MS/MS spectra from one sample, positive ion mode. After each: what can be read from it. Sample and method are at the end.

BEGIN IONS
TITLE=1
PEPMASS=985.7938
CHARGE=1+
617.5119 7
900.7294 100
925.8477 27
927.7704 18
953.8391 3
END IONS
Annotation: Tentative composition C63H105N2O6+. Another ion of the same compound would help confirm this. Estimated probability 0.68. Retention 26.6 min.
Annotated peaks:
m/z 617.5119 C39H69O5+
m/z 900.7294 C58H96N2O5+•
m/z 927.7704 C61H101NO5+•

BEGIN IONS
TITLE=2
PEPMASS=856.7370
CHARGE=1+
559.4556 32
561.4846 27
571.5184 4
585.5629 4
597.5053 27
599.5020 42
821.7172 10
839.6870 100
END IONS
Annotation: Ion formula C54H98NO6+; adduct and structure open. Retention 26.6 min.

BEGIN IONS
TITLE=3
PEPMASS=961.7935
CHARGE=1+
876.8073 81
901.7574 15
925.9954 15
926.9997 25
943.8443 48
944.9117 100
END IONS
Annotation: Tentative composition C61H105N2O6+. Another ion of the same compound would help confirm this. Some main peaks are unassigned, so the spectrum may be mixed. Retention 26.7 min.

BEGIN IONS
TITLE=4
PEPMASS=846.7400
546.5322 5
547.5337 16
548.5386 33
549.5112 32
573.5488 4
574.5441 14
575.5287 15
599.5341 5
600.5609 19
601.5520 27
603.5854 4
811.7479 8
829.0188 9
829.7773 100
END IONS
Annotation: Tentative composition C53H98NO6+. The selected precursor is its M+2 isotope peak. Retention 26.7 min.

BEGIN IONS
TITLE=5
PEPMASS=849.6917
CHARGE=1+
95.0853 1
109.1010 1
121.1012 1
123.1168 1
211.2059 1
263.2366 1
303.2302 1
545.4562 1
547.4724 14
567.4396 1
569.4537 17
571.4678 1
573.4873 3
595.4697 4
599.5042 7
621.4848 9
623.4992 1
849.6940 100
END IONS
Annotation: Tentative composition C53H94NaO6+. Retention 26.7 min.
Annotated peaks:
m/z 95.0853 C7H11+
m/z 109.1010 C8H13+
m/z 123.1168 C9H15+
m/z 211.2059 C14H27O+
m/z 263.2366 C18H31O+
m/z 303.2302 C18H32NaO2+
m/z 545.4562 C35H61O4+
m/z 547.4724 C35H63O4+
m/z 573.4873 C37H65O4+
m/z 599.5042 C39H67O4+
m/z 621.4848 C39H66NaO4+
m/z 849.6940 C53H94NaO6+ precursor

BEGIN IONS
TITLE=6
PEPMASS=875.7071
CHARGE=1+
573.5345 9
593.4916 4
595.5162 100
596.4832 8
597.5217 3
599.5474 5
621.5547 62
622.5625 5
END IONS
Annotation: Ion formula C55H96NaO6+; adduct and structure open. This scan alone may not settle the call. Retention 26.8 min.

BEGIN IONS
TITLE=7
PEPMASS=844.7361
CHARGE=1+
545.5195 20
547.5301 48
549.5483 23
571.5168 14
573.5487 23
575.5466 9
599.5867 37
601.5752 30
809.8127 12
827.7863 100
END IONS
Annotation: Ion formula C53H98NO6+; adduct and structure open. This scan alone may not settle the call. Retention 26.8 min.

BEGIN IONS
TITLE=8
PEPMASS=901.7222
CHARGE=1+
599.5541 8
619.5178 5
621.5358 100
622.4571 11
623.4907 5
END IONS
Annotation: Tentative composition C57H98NaO6+. Retention 26.8 min.

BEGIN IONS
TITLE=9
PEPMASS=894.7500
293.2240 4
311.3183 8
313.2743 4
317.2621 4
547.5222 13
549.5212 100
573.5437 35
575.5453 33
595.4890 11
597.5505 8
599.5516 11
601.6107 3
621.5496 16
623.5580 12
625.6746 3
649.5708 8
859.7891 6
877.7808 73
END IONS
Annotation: Tentative composition C57H100NO6+. Retention 26.9 min.

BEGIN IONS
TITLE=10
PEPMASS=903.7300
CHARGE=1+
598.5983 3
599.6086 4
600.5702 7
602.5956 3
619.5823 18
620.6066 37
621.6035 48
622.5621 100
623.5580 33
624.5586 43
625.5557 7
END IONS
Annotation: Ion formula C57H98NaO6+; adduct and structure open. The selected precursor is its M+2 isotope peak. Retention 26.9 min.

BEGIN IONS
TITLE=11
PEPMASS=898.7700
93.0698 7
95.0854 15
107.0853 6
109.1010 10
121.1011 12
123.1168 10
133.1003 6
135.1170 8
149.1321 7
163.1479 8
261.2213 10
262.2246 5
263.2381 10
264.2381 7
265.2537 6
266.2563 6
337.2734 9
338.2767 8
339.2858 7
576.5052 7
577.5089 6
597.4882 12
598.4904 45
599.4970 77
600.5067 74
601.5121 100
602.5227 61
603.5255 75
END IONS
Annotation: Fragments with one fitting formula: 163.1479 C12H19+, 149.1321 C11H17+, 135.1170 C10H15+, 123.1168 C9H15+, 121.1011 C9H13+, 109.1010 C8H13+, 107.0853 C8H11+, 95.0854 C7H11+, 93.0698 C7H9+. Retention 27.0 min.

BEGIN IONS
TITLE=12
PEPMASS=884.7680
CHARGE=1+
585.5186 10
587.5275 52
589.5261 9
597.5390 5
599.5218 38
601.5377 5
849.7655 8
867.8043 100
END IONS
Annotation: Ion formula C56H102NO6+; adduct and structure open. Some main peaks are unassigned, so the spectrum may be mixed. Retention 27.0 min.

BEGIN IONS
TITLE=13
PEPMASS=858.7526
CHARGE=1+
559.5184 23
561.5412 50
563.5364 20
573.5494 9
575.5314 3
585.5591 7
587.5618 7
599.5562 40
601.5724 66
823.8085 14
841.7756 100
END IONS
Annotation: Ion formula C54H100NO6+; adduct and structure open. This scan alone may not settle the call. Retention 27.1 min.

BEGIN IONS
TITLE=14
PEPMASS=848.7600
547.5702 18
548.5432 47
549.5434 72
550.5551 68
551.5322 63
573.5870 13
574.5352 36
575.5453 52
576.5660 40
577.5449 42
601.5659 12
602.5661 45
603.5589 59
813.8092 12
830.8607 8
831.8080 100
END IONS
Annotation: Tentative composition C53H100NO6+. The selected precursor is its M+2 isotope peak. Retention 27.2 min.

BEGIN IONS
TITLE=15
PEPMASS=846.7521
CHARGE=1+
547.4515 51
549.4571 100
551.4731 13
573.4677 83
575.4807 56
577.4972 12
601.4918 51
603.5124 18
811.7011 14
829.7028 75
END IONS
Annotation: Tentative composition C53H100NO6+. Some main peaks are unassigned, so the spectrum may be mixed. Retention 27.3 min.

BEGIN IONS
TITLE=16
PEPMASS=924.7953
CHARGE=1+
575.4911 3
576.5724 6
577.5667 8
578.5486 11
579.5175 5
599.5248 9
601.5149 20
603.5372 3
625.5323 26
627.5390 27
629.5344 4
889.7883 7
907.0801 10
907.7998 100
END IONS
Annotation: Tentative composition C59H106NO6+. Likely class: Glycerolipids. This scan alone may not settle the call. Estimated probability 0.89. Retention 27.3 min.
Annotated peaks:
m/z 576.5724 C38H74NO2+
m/z 578.5486 C37H72NO3+
m/z 599.5248 C36H71O6+
m/z 907.7998 C59H105NO5+•

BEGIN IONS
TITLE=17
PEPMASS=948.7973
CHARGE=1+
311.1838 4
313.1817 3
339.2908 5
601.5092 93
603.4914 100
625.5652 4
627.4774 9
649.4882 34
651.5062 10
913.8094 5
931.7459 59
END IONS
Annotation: Tentative composition C61H106NO6+. Retention 27.3 min.

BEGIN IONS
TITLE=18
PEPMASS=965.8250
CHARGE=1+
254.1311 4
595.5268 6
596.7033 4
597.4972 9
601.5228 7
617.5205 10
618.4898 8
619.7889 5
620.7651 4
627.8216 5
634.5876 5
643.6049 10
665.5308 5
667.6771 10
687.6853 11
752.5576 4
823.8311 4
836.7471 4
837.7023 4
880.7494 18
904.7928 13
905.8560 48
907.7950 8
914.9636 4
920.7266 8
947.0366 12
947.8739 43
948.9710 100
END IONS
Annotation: Tentative composition C61H109N2O6+. Another ion of the same compound would help confirm this. Retention 27.5 min.

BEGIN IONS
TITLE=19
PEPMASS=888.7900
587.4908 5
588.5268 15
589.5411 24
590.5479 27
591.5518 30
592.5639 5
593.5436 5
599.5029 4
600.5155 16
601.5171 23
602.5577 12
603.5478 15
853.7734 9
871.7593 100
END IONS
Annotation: Tentative composition C56H104NO6+. Likely class: Glycerolipids. The selected precursor is its M+2 isotope peak. Estimated probability 0.87. Retention 27.5 min.

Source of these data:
Source: Homo sapiens
Acquired on: LTQ Velos ETD
Clinical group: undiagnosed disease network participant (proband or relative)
Material: blood plasma
Method: LC-MS/MS lipidomics, positive mode
Data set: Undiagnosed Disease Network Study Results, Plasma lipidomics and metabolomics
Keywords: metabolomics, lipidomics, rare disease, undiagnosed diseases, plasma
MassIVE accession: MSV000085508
